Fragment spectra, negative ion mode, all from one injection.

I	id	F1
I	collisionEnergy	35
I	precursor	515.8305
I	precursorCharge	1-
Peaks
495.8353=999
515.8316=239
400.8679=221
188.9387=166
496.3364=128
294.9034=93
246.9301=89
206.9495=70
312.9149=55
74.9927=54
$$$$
Likely inorganic or metal-containing ion. RT = 24.1 min

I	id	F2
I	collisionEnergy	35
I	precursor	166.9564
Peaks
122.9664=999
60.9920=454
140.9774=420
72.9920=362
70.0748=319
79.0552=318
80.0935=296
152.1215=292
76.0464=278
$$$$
Likely inorganic or metal-containing ion. A better scan would help confirm this. RT = 24.1 min

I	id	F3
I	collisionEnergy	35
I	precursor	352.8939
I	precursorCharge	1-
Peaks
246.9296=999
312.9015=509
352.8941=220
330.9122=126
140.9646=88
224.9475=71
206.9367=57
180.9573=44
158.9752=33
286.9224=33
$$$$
Likely inorganic or metal-containing ion. RT = 24.2 min

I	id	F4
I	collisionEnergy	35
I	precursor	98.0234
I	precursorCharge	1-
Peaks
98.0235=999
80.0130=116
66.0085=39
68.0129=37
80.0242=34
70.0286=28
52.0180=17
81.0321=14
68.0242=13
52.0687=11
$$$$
Precursor loses H2O to 80.0130, CO to 70.0286, CH2O to 68.0129, CH2O2 to 52.0180. Formula: undetermined. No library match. RT = 24.1 min

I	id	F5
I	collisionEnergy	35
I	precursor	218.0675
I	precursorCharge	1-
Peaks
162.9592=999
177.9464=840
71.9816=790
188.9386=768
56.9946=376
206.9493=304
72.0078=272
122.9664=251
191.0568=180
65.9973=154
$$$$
Formula: undetermined. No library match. The spectrum may be mixed. RT = 24.1 min

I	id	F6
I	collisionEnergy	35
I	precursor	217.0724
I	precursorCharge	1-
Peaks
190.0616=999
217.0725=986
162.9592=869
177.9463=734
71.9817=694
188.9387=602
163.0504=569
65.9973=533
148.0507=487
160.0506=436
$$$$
Precursor loses HCN to 190.0616. Ion formula probably C10H9N4O2-. May be an in-source fragment. RT = 24.2 min

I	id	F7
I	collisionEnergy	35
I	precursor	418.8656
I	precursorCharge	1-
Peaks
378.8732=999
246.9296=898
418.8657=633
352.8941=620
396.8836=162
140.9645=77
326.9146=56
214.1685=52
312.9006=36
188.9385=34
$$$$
Likely inorganic or metal-containing ion. RT = 24.1 min

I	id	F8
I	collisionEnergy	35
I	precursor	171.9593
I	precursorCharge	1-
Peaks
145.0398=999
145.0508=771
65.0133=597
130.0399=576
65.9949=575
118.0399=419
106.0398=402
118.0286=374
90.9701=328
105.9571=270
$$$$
Formula: undetermined. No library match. RT = 24.2 min

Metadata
Mass spectrometer: Q Exactive
Method: HILIC negative mode DDA
Run type: pooled QC
This injection: material: Marine particulate matter; chromatography: HILIC; SeQuant ZIC- pHILIC (150 x 2.1mm,5um)
Dataset: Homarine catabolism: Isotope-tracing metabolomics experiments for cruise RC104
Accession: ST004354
